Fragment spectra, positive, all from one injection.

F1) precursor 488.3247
83.0856   4
85.1012   16 = C6H13+
89.0597   100 = C4H9O2+
97.1011   4
107.0703   6 = C4H11O3+
133.0858   46 = C6H13O3+
151.0961   5 = C6H15O4+
177.1119   11 = C8H17O4+
195.1225   46 = C8H19O5+
285.2780   5 = C18H37O2+
391.3414   97 = C22H47O5+
Likely CCCCCCCCCCCCCCOCCOCCOCCOCCOS(=O)(=O)O or a close isomer (C22H46O8S, [M+NH4]+). Likely class: Organic sulfuric acids and derivatives. RT = 5.5 min.
Ranked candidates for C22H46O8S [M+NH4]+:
- 0.74 CCCCCCCCCCCCCCOCCOCCOCCOCCOS(=O)(=O)O
- 0.26 other

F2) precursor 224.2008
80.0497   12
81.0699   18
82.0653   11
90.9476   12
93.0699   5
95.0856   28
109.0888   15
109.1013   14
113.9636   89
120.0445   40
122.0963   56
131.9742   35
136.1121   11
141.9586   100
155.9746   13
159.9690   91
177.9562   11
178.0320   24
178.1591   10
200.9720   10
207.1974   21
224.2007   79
Tentative composition C14H26NO+. This spectrum alone may not be enough to confirm it. Much of the strong signal is not assigned to this ion. RT = 5.5 min

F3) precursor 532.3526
83.0857   3
85.1013   15 = C6H13+
89.0597   100 = C4H9O2+
97.1011   4 = C7H13+
111.1170   3
133.0858   55 = C6H13O3+
151.0963   4
177.1120   12 = C8H17O4+
239.1488   25 = C10H23O6+
285.2785   7 = C18H37O2+
329.3050   4
336.2496   3
433.3029   8
435.3674   76 = C24H51O6+
[M+NH4]+ of C24H50O9S; a weak lead is CCCCCCCCCCCCCCOCCOCCOCCOCCOCCOS(=O)(=O)O or something close to it. Likely class: Organic sulfuric acids and derivatives. RT = 5.5 min.
Ranked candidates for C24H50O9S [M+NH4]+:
- 0.58 CCCCCCCCCCCCCCOCCOCCOCCOCCOCCOS(=O)(=O)O
- 0.42 other

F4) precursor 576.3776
83.0855   3
85.1012   18 = C6H13+
89.0597   100 = C4H9O2+
97.1013   2
133.0857   57 = C6H13O3+
143.0851   4
177.1123   19 = C8H17O4+
221.1388   2
283.1742   21 = C12H27O7+
285.2784   9 = C18H37O2+
329.3060   3
479.3940   53 = C26H55O7+
496.4192   8
545.2172   2
[M+NH4]+ of C26H54O10S; a weak lead is CCCCCCCCCCCCCCOCCOCCOCCOCCOCCOCCOS(=O)(=O)O or something close to it. Likely class: Organic sulfuric acids and derivatives. RT = 5.5 min.
Ranked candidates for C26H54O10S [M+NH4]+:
- 0.53 CCCCCCCCCCCCCCOCCOCCOCCOCCOCCOCCOS(=O)(=O)O
- 0.47 other

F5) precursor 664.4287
85.1013   13 = C6H13+
89.0597   100 = C4H9O2+
97.1013   2
111.1167   3
133.0857   59 = C6H13O3+
143.0859   3
177.1116   22 = C8H17O4+
180.9050   2
225.0936   2
245.1559   3
285.2786   12 = C18H37O2+
329.3045   9 = C20H41O3+
371.2256   5 = C16H35O9+
496.2713   3
496.3460   3
567.4457   33 = C30H63O9+
584.4722   13
652.5913   3
[M+NH4]+ of C30H62O12S; a weak lead is CCCCCCCCCCCCCCOCCOCCOCCOCCOCCOCCOCCOCCOS(=O)(=O)O or something close to it. Likely class: Organic sulfuric acids and derivatives. RT = 5.5 min.
Ranked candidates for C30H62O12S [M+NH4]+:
- 0.69 CCCCCCCCCCCCCCOCCOCCOCCOCCOCCOCCOCCOCCOS(=O)(=O)O
- 0.31 other

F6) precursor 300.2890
81.0699   14 = C6H9+
83.0855   12 = C6H11+
85.1012   21 = C6H13+
95.0855   23 = C7H11+
97.1012   6 = C7H13+
109.1012   15 = C8H13+
111.1166   2
123.1167   7 = C9H15+
239.2362   3
282.2781   22 = C18H36NO+
283.2625   100 = C18H35O2+
300.2891   81 = C18H38NO2+ (precursor)
Likely Palmitoylethanolamide, CCCCCCCCCCCCCCCC(=O)NCCO or a close isomer (C18H37NO2, [M+H]+). Likely class: Organonitrogen compounds. RT = 5.5 min.
Ranked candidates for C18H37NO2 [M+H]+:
- 0.76 Palmitoylethanolamide, CCCCCCCCCCCCCCCC(=O)NCCO
- 0.04 2-aminoethyl hexadecanoate, CCCCCCCCCCCCCCCC(=O)OCCN
- 0.20 other

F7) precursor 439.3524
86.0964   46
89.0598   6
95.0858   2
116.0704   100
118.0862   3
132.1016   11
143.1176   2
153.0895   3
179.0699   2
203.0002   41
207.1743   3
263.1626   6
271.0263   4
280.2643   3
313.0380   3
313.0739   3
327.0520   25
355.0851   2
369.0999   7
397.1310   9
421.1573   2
By mass alone: 116.0704 C5H10NO2+, 89.0598 C4H9O2+, 86.0964 C5H12N+. Often a marker: 86.0964 (leucine or isoleucine immonium); isomers are possible. No confident formula. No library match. RT = 5.5 min

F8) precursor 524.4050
86.0964   11 = C5H12N+
116.0705   69 = C5H10NO2+
177.1268   8 = C12H17O+
183.1492   9 = C10H19N2O+
187.1076   32 = C8H15N2O3+
215.1390   8 = C10H19N2O3+
229.1544   100 = C11H21N2O3+
249.1848   2
283.1688   9 = C19H23O2+
338.3033   3
Tentative composition C29H54N3O5+. RT = 5.5 min

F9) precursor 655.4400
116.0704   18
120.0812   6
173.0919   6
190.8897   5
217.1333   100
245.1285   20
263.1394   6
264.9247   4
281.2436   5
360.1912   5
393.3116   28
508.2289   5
By mass alone: 173.0919 C7H13N2O3+, 120.0812 C8H10N+, 116.0704 C5H10NO2+. No confident formula. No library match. RT = 5.5 min

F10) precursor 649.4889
86.0964   26 = C5H12N+
116.0706   26 = C5H10NO2+
155.0589   3
169.1337   15 = C9H17N2O+
183.1491   100 = C10H19N2O+
197.1291   4 = C10H17N2O2+
211.1440   85 = C11H19N2O2+
213.1241   4
219.9526   3
229.1546   38 = C11H21N2O3+
326.2070   64 = C16H28N3O4+
419.3256   5 = C25H43N2O3+
421.3444   11 = C25H45N2O3+
607.5062   4
Tentative composition C36H65N4O6+. RT = 5.6 min

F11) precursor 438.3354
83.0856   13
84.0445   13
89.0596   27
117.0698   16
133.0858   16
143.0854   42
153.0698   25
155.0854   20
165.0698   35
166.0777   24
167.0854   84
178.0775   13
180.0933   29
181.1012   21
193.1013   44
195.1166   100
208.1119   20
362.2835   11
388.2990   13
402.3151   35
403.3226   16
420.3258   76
Losses from the precursor: H2O to 420.3258, 2 H2O to 402.3151. By mass alone: 155.0854 C12H11+, 143.0854 C11H11+, 117.0698 C9H9+, 89.0596 C4H9O2+, 84.0445 C4H6NO+, 83.0856 C6H11+. Often a marker: 89.0596 (polyethylene glycol unit); isomers are possible. No confident formula. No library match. RT = 5.6 min

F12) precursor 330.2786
79.9059   4
85.0648   5 = C5H9O+
105.0698   91 = C8H9+
121.1016   4 = C9H13+
122.0962   65 = C8H12N+
148.0759   7 = C9H10NO+
167.8616   4
189.0905   4
207.2593   4
211.2064   6 = C14H27O+
231.0883   6
231.1392   5
241.1952   4
260.1278   100
270.1490   4
284.2001   6
302.2105   16
312.1957   5
330.2762   56 = C22H36NO+ (precursor)
Ion formula C22H36NO+; adduct and structure open. RT = 5.6 min

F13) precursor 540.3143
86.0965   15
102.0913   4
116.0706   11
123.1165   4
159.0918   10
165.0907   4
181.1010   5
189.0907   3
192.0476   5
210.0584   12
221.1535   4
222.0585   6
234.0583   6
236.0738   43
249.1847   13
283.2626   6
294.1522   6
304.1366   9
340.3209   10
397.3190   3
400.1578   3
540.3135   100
By mass alone: 159.0918 C10H11N2+, 123.1165 C9H15+, 116.0706 C5H10NO2+, 102.0913 C5H12NO+, 86.0965 C5H12N+. Often a marker: 159.0918 (tryptophan immonium), 86.0965 (leucine or isoleucine immonium); isomers are possible. Candidate ion formulas, none certain: C32H46NO4S+ (score 0.32, explains 94%). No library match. RT = 5.6 min

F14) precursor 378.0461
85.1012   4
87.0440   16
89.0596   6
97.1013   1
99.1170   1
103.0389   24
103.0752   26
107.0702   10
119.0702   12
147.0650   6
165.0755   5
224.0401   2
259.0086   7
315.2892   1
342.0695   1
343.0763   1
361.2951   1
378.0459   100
Candidate ion formulas, none certain: C17H16NO5S2+ (score 0.65, explains 91%); C11H17NNaO10S+ (score 0.35, explains 91%). The first would be C17H15NO5S2 as [M+H]+. Assuming C17H16NO5S2+: main product ions: 259.0086 C10H11O4S2+, 103.0389 C4H7O3+, 87.0440 C4H7O2+. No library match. RT = 5.7 min

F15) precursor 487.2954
163.0748   7 = C10H11O2+
165.0912   4 = C10H13O2+
221.1539   4 = C14H21O2+
225.1018   6 = C14H13N2O+
227.1180   8 = C14H15N2O+
238.1096   7 = C15H14N2O+•
239.1174   9 = C15H15N2O+
239.2011   4 = C15H27O2+
241.1328   4 = C15H17N2O+
247.1683   4 = C16H23O2+
249.1845   37 = C16H25O2+
251.1176   42 = C16H15N2O+
252.1254   4
253.1339   4 = C16H17N2O+
367.1198   11
429.2147   6 = C27H29N2O3+
444.2379   5
457.2500   5 = C29H33N2O3+
459.2639   8 = C29H35N2O3+
470.2684   8 = C31H36NO3+
472.2699   7 = C30H36N2O3+•
487.2948   100 = C31H39N2O3+ (precursor)
Tentative composition C31H39N2O3+. RT = 5.7 min

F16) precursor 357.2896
79.9357   1
88.9851   2
143.0602   10 = C9H7N2+
144.0683   15 = C9H8N2+•
161.0708   27 = C9H9N2O+
171.0906   2 = C11H11N2+
269.1124   2
357.2896   100 = C23H37N2O+ (precursor)
Tentative composition C23H37N2O+. RT = 5.7 min

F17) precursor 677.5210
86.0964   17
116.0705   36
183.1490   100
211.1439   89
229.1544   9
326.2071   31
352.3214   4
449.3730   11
By mass alone: 116.0705 C5H10NO2+, 86.0964 C5H12N+. Often a marker: 86.0964 (leucine or isoleucine immonium); isomers are possible. Candidate ion formulas, none certain: C36H74N2O7P+ (score 0.27, explains 100%); C38H69N4O6+ (score 0.11, explains 100%). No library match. RT = 5.8 min

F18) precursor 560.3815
85.1014   10 = C6H13+
89.0596   100 = C4H9O2+
97.1010   5 = C7H13+
106.9152   5
133.0857   58 = C6H13O3+
153.1274   11 = C10H17O+
157.8159   5
171.1365   4
177.1116   9 = C8H17O4+
184.9470   5
189.0137   4
190.8814   4
239.1495   19 = C10H23O6+
317.7007   5
431.6869   5
463.3983   69 = C26H55O6+
[M+NH4]+ of C26H54O9S; a weak lead is CCCCCCCCCCCCCCCCOCCOCCOCCOCCOCCOS(=O)(=O)O or something close to it. Likely class: Organic sulfuric acids and derivatives. RT = 5.8 min.
Ranked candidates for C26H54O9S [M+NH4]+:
- 0.51 CCCCCCCCCCCCCCCCOCCOCCOCCOCCOCCOS(=O)(=O)O
- 0.05 CCCCCCCCC(CCCCCC)COCCOCCOCCOCCOCCOS(=O)(=O)O
- 0.44 other

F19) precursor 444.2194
120.0443   10 = C7H6NO+
137.0958   3
178.0318   7 = C9H8NOS+
190.0318   84 = C10H8NOS+
208.0424   39 = C10H10NO2S+
249.1840   4
273.1846   6 = C18H25O2+
281.9587   3
309.9536   19
426.2092   45 = C25H32NO3S+
428.9908   100
444.2176   7 = C25H34NO4S+ (precursor)
C25H34NO4S+; most likely C25H33NO4S as [M+H]+. No structure assigned. RT = 5.8 min

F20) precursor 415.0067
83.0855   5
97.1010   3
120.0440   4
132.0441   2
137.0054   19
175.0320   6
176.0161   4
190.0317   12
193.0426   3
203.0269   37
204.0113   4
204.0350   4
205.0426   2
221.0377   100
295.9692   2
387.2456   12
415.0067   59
Candidate ion formulas, none certain: C20H13Cl2N2O2S+ (score 0.15, explains 89%). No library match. RT = 5.8 min

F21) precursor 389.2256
120.0442   2
137.0054   10 = C7H5OS+
175.0323   3 = C9H7N2S+
176.0164   2
190.0319   7 = C10H8NOS+
193.0427   2
203.0270   18 = C10H7N2OS+
204.0111   2
204.0346   2
221.0378   58 = C10H9N2O2S+
361.2303   9 = C21H33N2OS+
371.2148   2
389.2253   100 = C22H33N2O2S+ (precursor)
Tentative composition C22H33N2O2S+. RT = 5.8 min

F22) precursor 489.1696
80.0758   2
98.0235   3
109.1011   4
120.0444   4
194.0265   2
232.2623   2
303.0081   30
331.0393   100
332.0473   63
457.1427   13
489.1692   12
Losses from the precursor: CH4O to 457.1427. Candidate ion formulas, none certain: C24H29N2O7S+ (score 0.12, explains 92%). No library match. RT = 5.8 min

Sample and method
Organism or sample type: Pseudomonas
Instrument: Q Exactive
Study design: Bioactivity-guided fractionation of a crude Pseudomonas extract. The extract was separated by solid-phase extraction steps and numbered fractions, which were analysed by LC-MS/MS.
Preparation in this study: Crude Pseudomonas extract fractionated by SPE (20-100%) and numbered chromatographic fractions; LC-MS/MS on a Q Exactive.
Study: Fractions Pseudomonas
